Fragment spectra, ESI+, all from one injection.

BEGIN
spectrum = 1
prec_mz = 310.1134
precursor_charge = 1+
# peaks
mz[292.1018]=27 = C11H18NO8+
mz[274.0924]=100 = C11H16NO7+
mz[256.0811]=14 = C11H14NO6+
mz[232.0820]=22 = C9H14NO6+
mz[214.0711]=13 = C9H12NO5+
mz[213.1234]=13
mz[197.0447]=37 = C9H9O5+
mz[196.0600]=15 = C9H10NO4+
mz[179.0340]=22 = C9H7O4+
mz[178.0497]=16 = C9H8NO3+
mz[167.0340]=43 = C8H7O4+
mz[166.0864]=21 = C9H12NO2+
mz[154.0502]=15 = C7H8NO3+
mz[151.0393]=19 = C8H7O3+
mz[150.0552]=15 = C8H8NO2+
mz[136.0395]=15 = C7H6NO2+
mz[130.0864]=20 = C6H12NO2+
mz[130.0499]=19 = C5H8NO3+
mz[129.1022]=31
mz[126.0551]=14 = C6H8NO2+
mz[123.0439]=13 = C7H7O2+
mz[121.0285]=98 = C7H5O2+
mz[120.0808]=41 = C8H10N+
mz[112.0394]=24 = C5H6NO2+
mz[110.0715]=20
mz[110.0601]=13 = C6H8NO+
mz[98.0602]=15 = C5H8NO+
mz[86.0964]=40 = C5H12N+
mz[84.0808]=67 = C5H10N+
mz[84.0445]=62 = C4H6NO+
mz[74.0601]=17 = C3H8NO+
mz[72.0809]=69 = C4H10N+
mz[70.0653]=69 = C4H8N+
mz[68.0496]=19 = C4H6N+
mz[60.0447]=48 = C2H6NO+
mz[56.0498]=17 = C3H6N+
END
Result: Likely N-acetylneuraminate, CC(=O)NC1C(O)CC(O)(C(=O)O)OC1C(O)C(O)CO or a close isomer (C11H19NO9, [M+H]+). Likely class: Organooxygen compounds. It comes off at 1.2 min.
Chance of each structure for C11H19NO9 [M+H]+: 0.45 N-acetylneuraminate, CC(=O)NC1C(O)CC(O)(C(=O)O)OC1C(O)C(O)CO; 0.09 Aceneuramic acid, CC(=O)NC(C(O)CC(=O)C(=O)O)C(O)C(O)C(O)CO; 0.05 CC(=O)NC(C(O)C(O)CO)C1OC(O)(C(=O)O)CC1O; 0.41 none of these

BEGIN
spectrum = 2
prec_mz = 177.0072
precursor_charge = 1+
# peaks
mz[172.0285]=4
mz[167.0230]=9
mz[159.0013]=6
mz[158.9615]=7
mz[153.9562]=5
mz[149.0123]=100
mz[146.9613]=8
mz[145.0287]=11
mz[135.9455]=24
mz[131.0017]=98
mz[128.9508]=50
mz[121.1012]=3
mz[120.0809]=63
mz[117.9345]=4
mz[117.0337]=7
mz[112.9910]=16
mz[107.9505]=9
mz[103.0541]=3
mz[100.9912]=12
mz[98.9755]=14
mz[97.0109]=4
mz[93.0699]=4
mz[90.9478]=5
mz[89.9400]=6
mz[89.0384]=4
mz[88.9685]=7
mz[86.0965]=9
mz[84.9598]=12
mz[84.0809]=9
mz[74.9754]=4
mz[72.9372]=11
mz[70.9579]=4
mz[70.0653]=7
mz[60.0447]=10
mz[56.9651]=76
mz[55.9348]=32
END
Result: Likely calcium adduct ion: CaC4H9O5+. It comes off at 1.1 min.

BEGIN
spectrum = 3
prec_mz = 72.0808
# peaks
mz[72.0808]=100 = C4H10N+ precursor
mz[57.0576]=23
mz[56.0498]=4 = C3H6N+
mz[55.0546]=84 = C4H7+
mz[53.0390]=4
END
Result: Composition C4H10N+; not identified further. May be an in-source fragment. It comes off at 1.1 min.

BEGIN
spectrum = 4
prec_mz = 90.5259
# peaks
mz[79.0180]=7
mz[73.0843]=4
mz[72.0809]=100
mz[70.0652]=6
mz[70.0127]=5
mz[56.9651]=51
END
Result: Formula: undetermined. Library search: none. It comes off at 1.2 min.

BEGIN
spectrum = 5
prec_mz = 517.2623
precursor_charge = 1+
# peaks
mz[499.2527]=14 = C21H35N6O8+
mz[402.1973]=28 = C16H28N5O7+
mz[384.1887]=31 = C16H26N5O6+
mz[384.1421]=5
mz[334.1154]=4
mz[274.0932]=13
mz[244.1292]=6 = C10H18N3O4+
mz[230.1143]=21 = C9H16N3O4+
mz[229.0012]=7
mz[227.1031]=5 = C10H15N2O4+
mz[226.1187]=5 = C10H16N3O3+
mz[217.1186]=7 = C9H17N2O4+
mz[212.1035]=6 = C9H14N3O3+
mz[188.0712]=7 = C11H10NO2+
mz[185.0923]=16 = C8H13N2O3+
mz[175.1193]=5 = C6H15N4O2+
mz[173.0923]=7 = C7H13N2O3+
mz[159.0766]=51 = C6H11N2O3+
mz[155.0821]=5 = C7H11N2O2+
mz[147.0769]=5 = C5H11N2O3+
mz[131.0815]=24 = C5H11N2O2+
mz[130.0861]=13 = C6H12NO2+
mz[130.0501]=16 = C5H8NO3+
mz[129.1022]=49 = C6H13N2O+
mz[129.0659]=13 = C5H9N2O2+
mz[116.0706]=45 = C5H10NO2+
mz[110.0711]=8 = C5H8N3+
mz[102.0549]=7 = C4H8NO2+
mz[101.0709]=16 = C4H9N2O+
mz[86.0965]=60 = C5H12N+
mz[84.0809]=100 = C5H10N+
mz[84.0445]=42 = C4H6NO+
mz[74.0601]=32 = C3H8NO+
mz[72.0809]=43 = C4H10N+
mz[70.0652]=64 = C4H8N+
mz[56.0499]=14 = C3H6N+
END
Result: Best ion formula, uncertain: C21H37N6O9+. It comes off at 1.1 min.

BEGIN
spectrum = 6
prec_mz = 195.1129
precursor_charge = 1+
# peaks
mz[195.1125]=100 = C10H15N2O2+ precursor
mz[177.0543]=11
mz[177.0074]=14
mz[176.9324]=5
mz[166.9849]=13
mz[153.9861]=6
mz[150.0003]=5
mz[149.0123]=19
mz[145.0287]=8
mz[141.9861]=9
mz[136.0477]=10
mz[135.1167]=5
mz[135.0438]=5 = C8H7O2+
mz[131.0016]=21
mz[129.1024]=6 = C6H13N2O+
mz[125.0711]=17 = C6H9N2O+
mz[110.9750]=5
mz[110.0711]=8
mz[107.0855]=5 = C8H11+
mz[98.9755]=12
mz[98.0602]=31 = C5H8NO+
mz[93.0698]=9 = C7H9+
mz[91.0544]=5 = C7H7+
mz[89.0598]=12
mz[86.0964]=14 = C5H12N+
mz[84.0809]=30 = C5H10N+
mz[84.0444]=10 = C4H6NO+
mz[83.0489]=5 = C5H7O+
mz[81.0698]=7 = C6H9+
mz[81.0334]=5 = C5H5O+
mz[79.0543]=7 = C6H7+
mz[72.0809]=6 = C4H10N+
mz[70.0652]=80 = C4H8N+
mz[69.0700]=6 = C5H9+
mz[67.0544]=6 = C5H7+
mz[56.9651]=16
END
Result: C10H15N2O2+; most likely C10H14N2O2 as [M+H]+. No structure assigned. It comes off at 1.4 min.
Chance of each structure for C10H14N2O2 [M+H]+: 0.34 O=C1C2CCCN2C(=O)C2CCCN12; 0.66 none of these

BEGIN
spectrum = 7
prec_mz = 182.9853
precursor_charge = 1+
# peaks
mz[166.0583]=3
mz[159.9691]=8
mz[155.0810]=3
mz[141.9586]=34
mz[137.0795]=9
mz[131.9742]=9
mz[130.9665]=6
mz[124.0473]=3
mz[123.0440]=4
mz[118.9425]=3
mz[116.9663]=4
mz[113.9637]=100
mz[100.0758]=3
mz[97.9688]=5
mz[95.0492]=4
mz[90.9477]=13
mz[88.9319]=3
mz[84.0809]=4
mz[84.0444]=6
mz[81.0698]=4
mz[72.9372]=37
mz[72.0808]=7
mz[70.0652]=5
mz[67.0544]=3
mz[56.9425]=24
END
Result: Reads as inorganic or metal-containing ion. It comes off at 1.3 min.

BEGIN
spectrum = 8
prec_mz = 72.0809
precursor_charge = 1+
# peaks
mz[72.0808]=100 = C4H10N+ precursor
mz[57.0576]=24
mz[56.0498]=4 = C3H6N+
mz[55.0546]=87 = C4H7+
mz[53.0390]=4
END
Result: Composition C4H10N+; not identified further. It comes off at 1.3 min.

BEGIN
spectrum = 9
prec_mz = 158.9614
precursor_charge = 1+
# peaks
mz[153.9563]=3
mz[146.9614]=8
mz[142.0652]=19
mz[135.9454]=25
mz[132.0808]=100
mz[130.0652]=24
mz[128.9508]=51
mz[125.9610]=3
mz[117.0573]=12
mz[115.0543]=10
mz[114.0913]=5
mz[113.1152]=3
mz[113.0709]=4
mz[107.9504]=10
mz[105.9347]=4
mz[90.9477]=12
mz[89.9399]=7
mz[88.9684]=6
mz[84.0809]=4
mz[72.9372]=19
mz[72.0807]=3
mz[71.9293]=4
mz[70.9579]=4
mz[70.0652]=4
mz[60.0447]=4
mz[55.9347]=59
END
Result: Likely iron adduct ion: FeC3H5NO3+. It comes off at 1.1 min.

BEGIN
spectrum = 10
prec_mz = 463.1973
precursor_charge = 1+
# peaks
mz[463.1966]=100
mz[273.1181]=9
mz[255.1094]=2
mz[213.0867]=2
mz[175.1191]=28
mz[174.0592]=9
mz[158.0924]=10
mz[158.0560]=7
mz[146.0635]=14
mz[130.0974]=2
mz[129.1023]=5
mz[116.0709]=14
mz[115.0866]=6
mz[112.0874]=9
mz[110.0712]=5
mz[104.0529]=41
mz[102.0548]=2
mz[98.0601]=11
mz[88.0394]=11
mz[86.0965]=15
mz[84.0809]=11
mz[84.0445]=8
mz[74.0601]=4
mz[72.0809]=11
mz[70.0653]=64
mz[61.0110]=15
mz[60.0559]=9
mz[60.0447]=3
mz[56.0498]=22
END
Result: Low-mass fragments fit 158.0924 C6H12N3O2+, 129.1023 C6H13N2O+, 116.0709 C5H10NO2+, 115.0866 C5H11N2O+, 110.0712 C5H8N3+, 98.0601 C5H8NO+, 88.0394 C3H6NO2+, 86.0965 C5H12N+, 84.0809 C5H10N+, 84.0445 C4H6NO+, 74.0601 C3H8NO+, 72.0809 C4H10N+, 70.0653 C4H8N+, 56.0498 C3H6N+. Formula: undetermined. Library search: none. It comes off at 1.1 min.

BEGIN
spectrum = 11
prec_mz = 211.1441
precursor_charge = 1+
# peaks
mz[211.1443]=100 = C11H19N2O2+ precursor
mz[193.9730]=12
mz[193.1225]=3
mz[187.9161]=6
mz[183.1493]=11 = C10H19N2O+
mz[183.1141]=5
mz[175.1185]=3
mz[155.1542]=3
mz[154.0735]=4
mz[138.1277]=10 = C9H16N+
mz[129.1020]=4 = C6H13N2O+
mz[120.0809]=7 = C8H10N+
mz[114.0914]=9 = C6H12NO+
mz[110.0714]=4
mz[109.1012]=3
mz[105.0699]=3 = C8H9+
mz[98.0601]=20 = C5H8NO+
mz[95.0855]=6 = C7H11+
mz[93.0698]=3 = C7H9+
mz[91.0542]=3
mz[88.0392]=3 = C3H6NO2+
mz[86.0964]=49 = C5H12N+
mz[84.0808]=19 = C5H10N+
mz[84.0445]=6 = C4H6NO+
mz[83.0856]=3 = C6H11+
mz[83.0492]=3
mz[81.0700]=7 = C6H9+
mz[81.0334]=4 = C5H5O+
mz[79.0543]=3 = C6H7+
mz[72.0808]=15 = C4H10N+
mz[72.0445]=4 = C3H6NO+
mz[70.0652]=72 = C4H8N+
mz[69.0700]=6 = C5H9+
mz[67.0544]=5 = C5H7+
mz[56.9650]=3
mz[55.0545]=5 = C4H7+
END
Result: Likely Cyclo(proline-leucine), CC(C)CC1NC(=O)C2CCCN2C1=O or a close isomer (C11H18N2O2, [M+H]+). It comes off at 1.2 min.
Chance of each structure for C11H18N2O2 [M+H]+: 0.36 Cyclo(proline-leucine), CC(C)CC1NC(=O)C2CCCN2C1=O; 0.64 none of these

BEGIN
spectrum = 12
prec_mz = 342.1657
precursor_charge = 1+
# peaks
mz[342.1647]=17 = C15H24N3O6+ precursor
mz[229.1548]=4
mz[227.1028]=39 = C10H15N2O4+
mz[199.1079]=19 = C9H15N2O3+
mz[156.0767]=4 = C6H10N3O2+
mz[129.1022]=3
mz[120.0805]=4 = C8H10N+
mz[116.0707]=15 = C5H10NO2+
mz[110.0714]=16 = C5H8N3+
mz[86.0965]=4 = C5H12N+
mz[84.0809]=9 = C5H10N+
mz[84.0446]=7 = C4H6NO+
mz[72.0809]=5 = C4H10N+
mz[70.0653]=100 = C4H8N+
END
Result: Likely Pro-Glu-Pro, O=C(O)CCC(NC(=O)C1CCCN1)C(=O)N1CCCC1C(=O)O or a close isomer (C15H23N3O6, [M+H]+). Likely class: Polypeptides. It comes off at 1.1 min.
Chance of each structure for C15H23N3O6 [M+H]+: 0.72 Pro-Glu-Pro, O=C(O)CCC(NC(=O)C1CCCN1)C(=O)N1CCCC1C(=O)O; 0.28 none of these

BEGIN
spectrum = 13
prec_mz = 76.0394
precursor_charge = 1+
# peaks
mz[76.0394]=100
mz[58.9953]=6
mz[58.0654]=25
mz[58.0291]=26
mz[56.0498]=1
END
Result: C2H6NO2+; most likely C2H5NO2 as [M+H]+. No structure assigned. It comes off at 1.3 min.

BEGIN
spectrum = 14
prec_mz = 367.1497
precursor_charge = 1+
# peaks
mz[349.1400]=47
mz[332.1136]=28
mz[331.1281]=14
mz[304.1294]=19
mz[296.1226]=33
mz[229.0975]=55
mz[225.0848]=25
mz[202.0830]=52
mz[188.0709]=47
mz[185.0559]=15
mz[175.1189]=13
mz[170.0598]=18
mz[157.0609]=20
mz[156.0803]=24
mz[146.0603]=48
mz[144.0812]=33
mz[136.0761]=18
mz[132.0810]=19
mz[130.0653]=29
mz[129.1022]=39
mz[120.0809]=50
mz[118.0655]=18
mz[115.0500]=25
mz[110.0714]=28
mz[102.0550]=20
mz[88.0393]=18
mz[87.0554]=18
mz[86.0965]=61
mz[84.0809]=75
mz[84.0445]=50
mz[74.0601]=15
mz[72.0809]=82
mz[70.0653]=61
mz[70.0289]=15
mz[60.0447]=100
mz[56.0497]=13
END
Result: Precursor loses H2O to 349.1400, H2O + NH3 to 332.1136, 2 H2O to 331.1281. Tentative formulas, best first: C17H23N2O7+ (score 0.89, explains 92%). Top candidate: [M+H]+ of C17H22N2O7. Assuming C17H23N2O7+: peaks explained: 349.1400 C17H21N2O6+, 332.1136 C17H18NO6+, 331.1281 C17H19N2O5+, 229.0975 C13H13N2O2+, 188.0709 C11H10NO2+, 185.0559 C7H9N2O4+, 170.0598 C11H8NO+, 157.0609 C6H9N2O3+, 156.0803 C11H10N+, 146.0603 C9H8NO+, 144.0812 C10H10N+, 136.0761 C8H10NO+, 132.0810 C9H10N+, 130.0653 C9H8N+, 129.1022 C6H13N2O+, 120.0809 C8H10N+, 118.0655 C8H8N+, 115.0500 C4H7N2O2+, 102.0550 C4H8NO2+, 88.0393 C3H6NO2+, 87.0554 C3H7N2O+, 86.0965 C5H12N+, 84.0809 C5H10N+, 84.0445 C4H6NO+, 74.0601 C3H8NO+, 72.0809 C4H10N+, 70.0653 C4H8N+, 70.0289 C3H4NO+, 60.0447 C2H6NO+, 56.0497 C3H6N+. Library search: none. It comes off at 1.2 min.

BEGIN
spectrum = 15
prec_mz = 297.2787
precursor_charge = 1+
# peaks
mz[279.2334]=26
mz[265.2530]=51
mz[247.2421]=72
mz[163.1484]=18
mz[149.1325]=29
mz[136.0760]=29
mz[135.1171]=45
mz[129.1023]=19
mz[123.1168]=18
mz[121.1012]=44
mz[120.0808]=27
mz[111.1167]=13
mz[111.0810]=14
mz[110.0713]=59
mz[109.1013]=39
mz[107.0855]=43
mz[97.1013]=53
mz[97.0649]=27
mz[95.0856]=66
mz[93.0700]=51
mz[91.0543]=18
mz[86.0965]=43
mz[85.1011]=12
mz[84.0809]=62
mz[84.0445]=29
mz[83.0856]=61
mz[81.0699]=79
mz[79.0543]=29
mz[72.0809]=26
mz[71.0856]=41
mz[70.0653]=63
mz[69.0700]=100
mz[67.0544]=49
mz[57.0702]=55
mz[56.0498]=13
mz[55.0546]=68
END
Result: Precursor loses CH4O to 265.2530. Low-mass fragments fit 123.1168 C9H15+, 111.1167 C8H15+, 111.0810 C7H11O+, 109.1013 C8H13+, 97.1013 C7H13+, 97.0649 C6H9O+, 95.0856 C7H11+, 93.0700 C7H9+, 91.0543 C7H7+, 86.0965 C5H12N+, 85.1011 C6H13+, 84.0809 C5H10N+, 84.0445 C4H6NO+, 83.0856 C6H11+, 81.0699 C6H9+, 79.0543 C6H7+, 72.0809 C4H10N+, 71.0856 C5H11+, 70.0653 C4H8N+, 69.0700 C5H9+, 67.0544 C5H7+, 57.0702 C4H9+, 56.0498 C3H6N+, 55.0546 C4H7+. Formula: undetermined. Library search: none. It comes off at 1.3 min.

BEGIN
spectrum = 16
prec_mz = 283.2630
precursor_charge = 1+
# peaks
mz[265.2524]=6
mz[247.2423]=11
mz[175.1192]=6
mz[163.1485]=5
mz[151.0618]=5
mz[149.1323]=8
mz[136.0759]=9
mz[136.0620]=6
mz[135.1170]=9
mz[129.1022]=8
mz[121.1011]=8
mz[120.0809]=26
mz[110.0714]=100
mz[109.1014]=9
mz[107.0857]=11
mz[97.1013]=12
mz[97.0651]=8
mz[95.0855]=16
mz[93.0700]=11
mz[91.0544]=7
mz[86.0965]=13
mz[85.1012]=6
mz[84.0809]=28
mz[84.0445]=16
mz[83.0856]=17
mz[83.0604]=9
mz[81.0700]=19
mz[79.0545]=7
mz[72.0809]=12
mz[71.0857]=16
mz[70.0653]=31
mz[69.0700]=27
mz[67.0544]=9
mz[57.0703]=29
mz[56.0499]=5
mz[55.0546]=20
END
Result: Precursor loses 2 H2O to 247.2423. Low-mass fragments fit 109.1014 C8H13+, 97.1013 C7H13+, 97.0651 C6H9O+, 95.0855 C7H11+, 85.1012 C6H13+, 83.0856 C6H11+, 83.0604 C4H7N2+, 81.0700 C6H9+, 79.0545 C6H7+, 72.0809 C4H10N+, 71.0857 C5H11+, 70.0653 C4H8N+, 69.0700 C5H9+, 67.0544 C5H7+, 57.0703 C4H9+, 56.0499 C3H6N+, 55.0546 C4H7+. Formula: undetermined. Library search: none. It comes off at 1.1 min.

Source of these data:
Species: Mus musculus
Instrument: Q Exactive
Sample metadata: setting: ileum; health: Chagas disease; time: 89 days post infection; treatment: Trypanosoma cruzi infection; distance from anus: 10 cm; method: C8 reverse phase, positive mode, Q Exactive ddMS2; material: small intestine tissue
Study: Mice GIMap Small-Intestine Positive
